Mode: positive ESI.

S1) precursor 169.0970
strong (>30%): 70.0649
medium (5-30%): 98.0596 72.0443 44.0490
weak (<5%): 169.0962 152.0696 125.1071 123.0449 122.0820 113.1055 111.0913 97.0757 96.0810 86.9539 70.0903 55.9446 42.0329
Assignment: [M+H]+ of C8H12N2O2; best candidate, uncertain: Cyclo(-Ala-Pro), CC1N=C(O)C2CCCN2C1=O. Class: Carboxylic acids and derivatives. RT 2.4 min.
Possible structures for C8H12N2O2 [M+H]+ (probability): Cyclo(-Ala-Pro), CC1N=C(O)C2CCCN2C1=O, p=66% | something else, p=34%

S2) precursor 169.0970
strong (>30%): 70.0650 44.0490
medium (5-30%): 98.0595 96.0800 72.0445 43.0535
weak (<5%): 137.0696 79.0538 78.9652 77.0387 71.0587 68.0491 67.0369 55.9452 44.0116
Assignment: [M+H]+ of C8H12N2O2; best candidate, uncertain: Cyclo(-Ala-Pro), CC1N=C(O)C2CCCN2C1=O. Class: Carboxylic acids and derivatives. RT 2.5 min.
Possible structures for C8H12N2O2 [M+H]+ (probability): Cyclo(-Ala-Pro), CC1N=C(O)C2CCCN2C1=O, p=65% | something else, p=35%

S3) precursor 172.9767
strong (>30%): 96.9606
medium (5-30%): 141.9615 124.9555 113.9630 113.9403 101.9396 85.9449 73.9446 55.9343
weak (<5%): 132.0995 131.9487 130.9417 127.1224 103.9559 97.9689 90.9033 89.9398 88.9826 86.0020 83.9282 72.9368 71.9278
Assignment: Reads as inorganic or metal-containing ion. RT 2.5 min.

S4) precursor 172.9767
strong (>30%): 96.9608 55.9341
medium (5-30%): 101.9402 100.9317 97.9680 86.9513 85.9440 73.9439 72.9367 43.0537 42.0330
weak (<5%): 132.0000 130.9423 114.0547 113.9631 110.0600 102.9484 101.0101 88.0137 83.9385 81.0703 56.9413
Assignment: Reads as inorganic or metal-containing ion. RT 2.5 min.

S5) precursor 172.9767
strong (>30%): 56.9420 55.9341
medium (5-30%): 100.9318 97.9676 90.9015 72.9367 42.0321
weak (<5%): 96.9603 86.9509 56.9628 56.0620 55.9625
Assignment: Reads as inorganic or metal-containing ion. RT 2.5 min.

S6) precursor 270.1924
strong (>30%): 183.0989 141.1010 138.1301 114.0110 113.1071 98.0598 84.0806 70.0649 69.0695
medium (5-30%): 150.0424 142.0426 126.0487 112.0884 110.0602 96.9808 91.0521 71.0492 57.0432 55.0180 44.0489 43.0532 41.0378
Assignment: [M+H]+ of C12H23N5O2; a weak lead is cyclo(L-Leu-Arg), CC(C)CC1NC(=O)C(CCCNC(=N)N)NC1=O or something close to it. Class: Carboxylic acids and derivatives. This scan alone may not settle the call. RT 2.5 min.
Possible structures for C12H23N5O2 [M+H]+ (probability): cyclo(L-Leu-Arg), CC(C)CC1NC(=O)C(CCCNC(=N)N)NC1=O, p=39% | CCC(C)C1NC(=O)C(CCCNC(=N)N)NC1=O (in silico), p=6% | something else, p=55%

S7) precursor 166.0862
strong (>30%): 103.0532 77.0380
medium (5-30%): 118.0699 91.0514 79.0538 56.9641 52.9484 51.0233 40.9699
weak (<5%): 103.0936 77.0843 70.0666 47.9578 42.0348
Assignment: Composition C9H12NO2+; not identified further. This scan alone may not settle the call. RT 2.5 min.

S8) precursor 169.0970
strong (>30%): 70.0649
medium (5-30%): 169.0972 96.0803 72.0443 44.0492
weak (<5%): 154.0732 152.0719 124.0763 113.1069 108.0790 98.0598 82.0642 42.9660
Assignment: [M+H]+ of C8H12N2O2; best candidate, uncertain: Cyclo(-Ala-Pro), CC1N=C(O)C2CCCN2C1=O. Class: Carboxylic acids and derivatives. RT 2.5 min.
Possible structures for C8H12N2O2 [M+H]+ (probability): Cyclo(-Ala-Pro), CC1N=C(O)C2CCCN2C1=O, p=66% | something else, p=34%

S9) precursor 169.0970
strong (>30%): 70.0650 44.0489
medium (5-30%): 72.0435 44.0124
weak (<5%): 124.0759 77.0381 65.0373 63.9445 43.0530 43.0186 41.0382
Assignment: [M+H]+ of C8H12N2O2; best candidate, uncertain: Cyclo(-Ala-Pro), CC1N=C(O)C2CCCN2C1=O. Class: Carboxylic acids and derivatives. RT 2.5 min.
Possible structures for C8H12N2O2 [M+H]+ (probability): Cyclo(-Ala-Pro), CC1N=C(O)C2CCCN2C1=O, p=65% | something else, p=35%

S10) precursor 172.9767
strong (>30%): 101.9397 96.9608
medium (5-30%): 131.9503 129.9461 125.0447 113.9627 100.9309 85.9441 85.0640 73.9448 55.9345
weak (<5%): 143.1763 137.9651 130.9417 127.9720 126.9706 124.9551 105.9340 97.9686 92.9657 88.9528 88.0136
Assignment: Reads as inorganic or metal-containing ion. RT 2.5 min.

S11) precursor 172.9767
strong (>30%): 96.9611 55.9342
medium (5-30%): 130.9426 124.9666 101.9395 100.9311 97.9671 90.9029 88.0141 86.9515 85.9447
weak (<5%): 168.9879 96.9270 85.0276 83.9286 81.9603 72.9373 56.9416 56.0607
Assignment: Reads as inorganic or metal-containing ion. RT 2.5 min.

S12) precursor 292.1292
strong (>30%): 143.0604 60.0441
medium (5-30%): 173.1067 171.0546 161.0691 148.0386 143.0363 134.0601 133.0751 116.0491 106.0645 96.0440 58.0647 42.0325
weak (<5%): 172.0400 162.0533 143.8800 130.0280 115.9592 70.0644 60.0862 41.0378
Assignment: Tentative composition C14H18N3O4+. RT 2.5 min.

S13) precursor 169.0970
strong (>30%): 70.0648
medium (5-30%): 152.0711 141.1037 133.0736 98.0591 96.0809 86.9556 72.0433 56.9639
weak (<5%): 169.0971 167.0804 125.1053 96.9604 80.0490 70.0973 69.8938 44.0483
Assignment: [M+H]+ of C8H12N2O2; best candidate, uncertain: Cyclo(-Ala-Pro), CC1N=C(O)C2CCCN2C1=O. Class: Carboxylic acids and derivatives. This scan alone may not settle the call. RT 2.5 min.
Possible structures for C8H12N2O2 [M+H]+ (probability): Cyclo(-Ala-Pro), CC1N=C(O)C2CCCN2C1=O, p=61% | something else, p=39%

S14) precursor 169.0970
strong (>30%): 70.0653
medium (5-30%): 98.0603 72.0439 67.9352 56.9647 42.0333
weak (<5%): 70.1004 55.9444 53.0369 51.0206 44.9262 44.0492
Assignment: [M+H]+ of C8H12N2O2; best candidate, uncertain: Cyclo(-Ala-Pro), CC1N=C(O)C2CCCN2C1=O. Class: Carboxylic acids and derivatives. RT 2.5 min.
Possible structures for C8H12N2O2 [M+H]+ (probability): Cyclo(-Ala-Pro), CC1N=C(O)C2CCCN2C1=O, p=64% | something else, p=36%

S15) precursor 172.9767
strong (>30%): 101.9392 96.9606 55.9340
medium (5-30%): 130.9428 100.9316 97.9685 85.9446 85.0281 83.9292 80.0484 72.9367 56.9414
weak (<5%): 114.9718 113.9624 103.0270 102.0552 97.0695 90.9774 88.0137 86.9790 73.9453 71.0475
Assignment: Reads as inorganic or metal-containing ion. RT 2.5 min.

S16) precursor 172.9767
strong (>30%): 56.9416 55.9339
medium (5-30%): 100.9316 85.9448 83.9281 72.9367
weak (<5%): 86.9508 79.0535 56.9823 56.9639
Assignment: Reads as inorganic or metal-containing ion. RT 2.5 min.

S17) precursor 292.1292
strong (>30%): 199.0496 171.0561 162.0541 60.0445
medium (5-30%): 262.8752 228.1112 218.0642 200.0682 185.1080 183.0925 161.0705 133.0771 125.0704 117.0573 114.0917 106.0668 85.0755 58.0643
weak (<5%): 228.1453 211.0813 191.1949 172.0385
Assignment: Small ions: 114.0917 C6H12NO+, 85.0755 C4H9N2+, 60.0445 C2H6NO+. Formula: undetermined. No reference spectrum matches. RT 2.6 min.

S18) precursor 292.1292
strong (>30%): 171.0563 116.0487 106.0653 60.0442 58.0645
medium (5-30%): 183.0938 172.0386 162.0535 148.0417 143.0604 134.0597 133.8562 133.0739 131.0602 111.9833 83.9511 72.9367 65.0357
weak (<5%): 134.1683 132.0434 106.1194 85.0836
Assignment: Tentative composition C14H18N3O4+. RT 2.6 min.

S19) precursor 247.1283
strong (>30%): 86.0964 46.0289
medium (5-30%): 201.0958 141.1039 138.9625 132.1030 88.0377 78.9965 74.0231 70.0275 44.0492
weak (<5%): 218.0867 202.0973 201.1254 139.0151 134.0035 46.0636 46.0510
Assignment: Losses from the precursor: C8H13NO5 to 44.0492. C10H19N2O5+; most likely C10H18N2O5 as [M+H]+. No structure assigned. This scan alone may not settle the call. RT 2.6 min.
Possible structures for C10H18N2O5 [M+H]+ (probability): beta-Aspartylleucine, CC(C)CC(NC(=O)CC(N)C(=O)O)C(=O)O, p=38% | Asp-Ile, CCC(C)C(NC(=O)C(N)CC(=O)O)C(=O)O, p=3% | something else, p=59%

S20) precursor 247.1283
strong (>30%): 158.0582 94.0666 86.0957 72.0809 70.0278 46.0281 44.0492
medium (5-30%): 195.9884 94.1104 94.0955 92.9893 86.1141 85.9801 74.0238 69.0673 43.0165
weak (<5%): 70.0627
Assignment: Losses from the precursor: C8H13NO5 to 44.0492. Tentative composition C10H19N2O5+. RT 2.6 min.

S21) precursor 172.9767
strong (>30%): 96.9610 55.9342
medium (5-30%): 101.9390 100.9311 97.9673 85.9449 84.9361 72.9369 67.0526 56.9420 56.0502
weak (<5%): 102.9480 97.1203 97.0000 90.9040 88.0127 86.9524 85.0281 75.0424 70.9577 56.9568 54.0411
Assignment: Reads as inorganic or metal-containing ion. RT 2.6 min.

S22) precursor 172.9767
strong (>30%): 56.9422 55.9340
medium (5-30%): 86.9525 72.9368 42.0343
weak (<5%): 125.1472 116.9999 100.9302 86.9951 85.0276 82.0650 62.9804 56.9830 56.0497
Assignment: Reads as inorganic or metal-containing ion. RT 2.6 min.

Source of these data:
Sample origin: Aspergillus section Flavi
Acquired on: Agilent Quadrupole Time-of-Flight LC/MS
Run details: time: 7 days; material: agar culture plugs; medium: Czapek yeast agar (CYA); extract: isopropanol:ethyl acetate (1:3) with 1% formic acid
Title: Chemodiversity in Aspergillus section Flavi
